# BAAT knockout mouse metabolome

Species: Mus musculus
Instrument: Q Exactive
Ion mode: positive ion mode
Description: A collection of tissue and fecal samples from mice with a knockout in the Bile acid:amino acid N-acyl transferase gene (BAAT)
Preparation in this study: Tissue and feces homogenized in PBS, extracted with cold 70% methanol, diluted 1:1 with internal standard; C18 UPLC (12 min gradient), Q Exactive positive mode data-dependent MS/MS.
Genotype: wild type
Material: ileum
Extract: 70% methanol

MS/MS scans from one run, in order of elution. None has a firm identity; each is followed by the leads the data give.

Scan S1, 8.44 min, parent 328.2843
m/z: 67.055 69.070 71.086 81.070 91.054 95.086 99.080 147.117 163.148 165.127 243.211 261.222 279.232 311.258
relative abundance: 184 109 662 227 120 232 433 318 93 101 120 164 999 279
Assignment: Tentatively the lipid FA 18:2;O methyl ester (C19H34O3, [M+NH4]+).
Peak assignments: m/z 67.055 C5H7+; m/z 69.070 C5H9+; m/z 71.086 C5H11+; m/z 81.070 C6H9+; m/z 91.054 C7H7+; m/z 95.086 C7H11+; m/z 99.080 C6H11O+; m/z 147.117 C11H15+; m/z 163.148 C12H19+; m/z 165.127 C11H17O+; m/z 243.211 C18H27+; m/z 261.222 C18H29O+; m/z 279.232 C18H31O2+; m/z 311.258 C19H35O3+

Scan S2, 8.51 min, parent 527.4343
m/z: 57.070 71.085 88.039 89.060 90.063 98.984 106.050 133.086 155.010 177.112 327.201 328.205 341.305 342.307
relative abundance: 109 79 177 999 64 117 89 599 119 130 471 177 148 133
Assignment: Ion C27H60NO8+, likely [M+NH4]+ of C27H56O8; structure open. Likely class: Organooxygen compounds. What was isolated is the M+1 isotope of that ion.

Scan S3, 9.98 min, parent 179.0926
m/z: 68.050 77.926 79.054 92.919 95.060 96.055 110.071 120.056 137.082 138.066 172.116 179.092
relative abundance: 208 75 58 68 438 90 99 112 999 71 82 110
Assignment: Ion C8H11N4O+, likely [M+H]+ of C8H10N4O; structure open.
Peak assignments: m/z 68.050 C4H6N+; m/z 79.054 C6H7+; m/z 95.060 C5H7N2+; m/z 96.055 C4H6N3+; m/z 110.071 C5H8N3+; m/z 120.056 C6H6N3+; m/z 137.082 C6H9N4+; m/z 138.066 C6H8N3O+; m/z 179.092 C8H11N4O+ precursor
